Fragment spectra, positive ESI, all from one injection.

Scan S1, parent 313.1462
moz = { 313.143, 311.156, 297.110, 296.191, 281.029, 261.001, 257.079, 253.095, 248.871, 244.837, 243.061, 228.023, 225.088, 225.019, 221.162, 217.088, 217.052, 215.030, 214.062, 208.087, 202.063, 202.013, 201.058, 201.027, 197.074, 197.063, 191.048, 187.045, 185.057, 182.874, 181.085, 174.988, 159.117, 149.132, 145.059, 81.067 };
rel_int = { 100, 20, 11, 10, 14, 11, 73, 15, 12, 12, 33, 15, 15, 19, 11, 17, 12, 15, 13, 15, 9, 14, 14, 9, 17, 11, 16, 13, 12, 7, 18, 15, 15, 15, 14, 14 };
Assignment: Low-mass fragments fit 159.117 C12H15+, 149.132 C11H17+. RT 10.7 min.

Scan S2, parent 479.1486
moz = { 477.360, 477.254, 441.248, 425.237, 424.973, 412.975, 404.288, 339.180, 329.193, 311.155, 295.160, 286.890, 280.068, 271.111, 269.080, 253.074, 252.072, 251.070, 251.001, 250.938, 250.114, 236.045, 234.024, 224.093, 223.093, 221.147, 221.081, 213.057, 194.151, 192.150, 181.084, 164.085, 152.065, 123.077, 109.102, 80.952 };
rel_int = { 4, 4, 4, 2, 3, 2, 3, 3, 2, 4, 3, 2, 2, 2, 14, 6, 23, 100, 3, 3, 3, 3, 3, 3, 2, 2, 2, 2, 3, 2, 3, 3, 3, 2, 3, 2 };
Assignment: Tentative composition C28H24NaO6+. A better scan would help confirm this. (p = 0.70). RT 10.9 min.

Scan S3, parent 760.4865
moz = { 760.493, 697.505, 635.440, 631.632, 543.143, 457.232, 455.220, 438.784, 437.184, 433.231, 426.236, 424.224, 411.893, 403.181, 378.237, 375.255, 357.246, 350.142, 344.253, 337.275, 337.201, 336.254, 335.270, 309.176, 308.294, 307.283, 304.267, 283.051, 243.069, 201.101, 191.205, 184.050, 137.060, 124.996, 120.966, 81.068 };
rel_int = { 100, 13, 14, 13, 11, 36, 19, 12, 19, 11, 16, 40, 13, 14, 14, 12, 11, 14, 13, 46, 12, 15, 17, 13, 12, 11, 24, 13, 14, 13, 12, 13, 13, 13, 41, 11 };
label = ["precursor", "", "", "", "", "C21H39NaO7P+", "", "", "", "C19H39NaO7P+", "", "", "", "", "C16H38NNaO5P+", "C23H35O4+", "C26H31N+•", "", "", "C21H37O3+", "", "C20H34NO3+", "", "", "", "", "", "", "C17H9NO+•", "", "", "", "C8H9O2+", "", "", ""]
Assignment: Tentative composition C41H72NNaO8P+. Another ion of the same compound would help confirm this. (p = 0.70). RT 10.9 min.

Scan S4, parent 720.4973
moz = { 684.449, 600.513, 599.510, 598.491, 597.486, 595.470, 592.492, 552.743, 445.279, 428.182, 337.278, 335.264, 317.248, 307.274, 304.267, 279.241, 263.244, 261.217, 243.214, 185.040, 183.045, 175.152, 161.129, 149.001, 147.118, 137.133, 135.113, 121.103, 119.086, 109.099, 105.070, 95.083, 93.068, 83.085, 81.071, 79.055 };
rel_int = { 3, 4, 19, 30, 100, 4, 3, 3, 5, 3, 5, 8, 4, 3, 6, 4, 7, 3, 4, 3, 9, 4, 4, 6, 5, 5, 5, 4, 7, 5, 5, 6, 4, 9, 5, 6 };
label = ["", "", "", "", "C39H65O4+", "", "", "", "", "", "", "", "C21H33O2+", "", "", "", "", "", "", "", "C12H7O2+", "", "", "C4H6O4P+", "C11H15+", "C10H17+", "", "", "C9H11+", "", "C8H9+", "", "", "C6H11+", "C6H9+", "C6H7+"]
Assignment: Tentative composition C41H71NO7P+. Likely class: Glycerophospholipids. (p = 0.83). RT 11.1 min.

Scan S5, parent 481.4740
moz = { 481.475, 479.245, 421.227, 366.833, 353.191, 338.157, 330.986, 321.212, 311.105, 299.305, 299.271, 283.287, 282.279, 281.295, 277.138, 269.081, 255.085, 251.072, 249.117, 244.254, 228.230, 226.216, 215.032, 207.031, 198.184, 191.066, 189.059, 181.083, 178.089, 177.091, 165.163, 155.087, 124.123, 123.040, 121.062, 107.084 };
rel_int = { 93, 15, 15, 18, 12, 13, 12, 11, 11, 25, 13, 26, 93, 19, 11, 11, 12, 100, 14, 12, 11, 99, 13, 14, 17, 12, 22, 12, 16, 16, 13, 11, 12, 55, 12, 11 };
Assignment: Tentative composition C30H61N2O2+. A better scan would help confirm this. RT 12.4 min.

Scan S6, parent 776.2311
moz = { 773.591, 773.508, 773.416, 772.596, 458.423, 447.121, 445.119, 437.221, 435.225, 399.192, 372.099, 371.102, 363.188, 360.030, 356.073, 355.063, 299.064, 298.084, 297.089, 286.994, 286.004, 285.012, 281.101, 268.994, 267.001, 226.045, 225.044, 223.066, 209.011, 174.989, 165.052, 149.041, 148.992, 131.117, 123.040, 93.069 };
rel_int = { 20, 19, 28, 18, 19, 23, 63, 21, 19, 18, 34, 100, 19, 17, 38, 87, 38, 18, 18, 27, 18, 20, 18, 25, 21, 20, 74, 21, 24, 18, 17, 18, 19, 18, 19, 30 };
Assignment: Likely siloxane background ion. A better scan would help confirm this. (p = 0.93). RT 12.5 min.

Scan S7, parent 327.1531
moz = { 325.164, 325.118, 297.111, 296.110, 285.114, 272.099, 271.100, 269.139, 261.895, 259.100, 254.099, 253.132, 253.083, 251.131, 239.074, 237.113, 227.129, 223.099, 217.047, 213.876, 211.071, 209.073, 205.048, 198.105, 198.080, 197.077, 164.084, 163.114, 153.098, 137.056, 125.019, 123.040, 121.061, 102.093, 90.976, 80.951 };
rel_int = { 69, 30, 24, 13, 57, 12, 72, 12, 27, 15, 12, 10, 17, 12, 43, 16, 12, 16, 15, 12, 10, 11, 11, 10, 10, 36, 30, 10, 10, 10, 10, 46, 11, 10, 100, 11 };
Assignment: Mass differences fit CH5N to 296.110. RT 14.3 min.

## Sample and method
Acquired on: maXis 4G
Run type: blank
Method: maXis 4G LC-MS
Data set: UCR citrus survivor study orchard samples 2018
